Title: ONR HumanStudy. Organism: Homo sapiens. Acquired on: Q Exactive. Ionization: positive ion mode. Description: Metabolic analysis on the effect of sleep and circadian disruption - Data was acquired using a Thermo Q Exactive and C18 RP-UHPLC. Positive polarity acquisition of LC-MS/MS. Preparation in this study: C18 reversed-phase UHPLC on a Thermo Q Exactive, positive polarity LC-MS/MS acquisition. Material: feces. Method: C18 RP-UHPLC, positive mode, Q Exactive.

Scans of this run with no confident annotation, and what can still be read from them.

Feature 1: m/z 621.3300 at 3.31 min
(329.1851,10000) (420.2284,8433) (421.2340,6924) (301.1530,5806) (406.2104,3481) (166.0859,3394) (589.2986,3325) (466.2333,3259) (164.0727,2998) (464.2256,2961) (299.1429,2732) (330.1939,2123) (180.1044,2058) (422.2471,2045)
No annotation.

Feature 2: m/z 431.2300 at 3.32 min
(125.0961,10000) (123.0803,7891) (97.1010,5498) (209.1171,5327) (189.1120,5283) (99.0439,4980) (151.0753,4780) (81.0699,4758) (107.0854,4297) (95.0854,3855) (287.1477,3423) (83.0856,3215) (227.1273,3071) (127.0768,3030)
Ion formula probably C21H35O9+.
Peak assignments: m/z 81.0699 C6H9+; m/z 83.0856 C6H11+; m/z 95.0854 C7H11+; m/z 97.1010 C7H13+; m/z 99.0439 C5H7O2+; m/z 107.0854 C8H11+; m/z 151.0753 C9H11O2+; m/z 189.1120 C9H17O4+; m/z 209.1171 C12H17O3+; m/z 227.1273 C12H19O4+; m/z 287.1477 C14H23O6+

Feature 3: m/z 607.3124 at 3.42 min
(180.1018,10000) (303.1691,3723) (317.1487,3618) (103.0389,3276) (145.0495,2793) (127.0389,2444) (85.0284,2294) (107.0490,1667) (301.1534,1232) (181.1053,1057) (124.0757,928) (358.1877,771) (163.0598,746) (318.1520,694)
Likely formula C33H42N4O7 ([M+H]+, ion C33H43N4O7+). Class: Tetrapyrroles and derivatives. This scan alone may not settle the call.
Peak assignments: m/z 85.0284 C4H5O2+; m/z 103.0389 C4H7O3+; m/z 107.0490 C7H7O+; m/z 124.0757 C7H10NO+; m/z 127.0389 C6H7O3+; m/z 145.0495 C6H9O4+; m/z 163.0598 C6H11O5+; m/z 180.1018 C10H14NO2+; m/z 301.1534 C17H21N2O3+; m/z 303.1691 C17H23N2O3+; m/z 317.1487 C17H21N2O4+; m/z 358.1877 C17H28NO7+
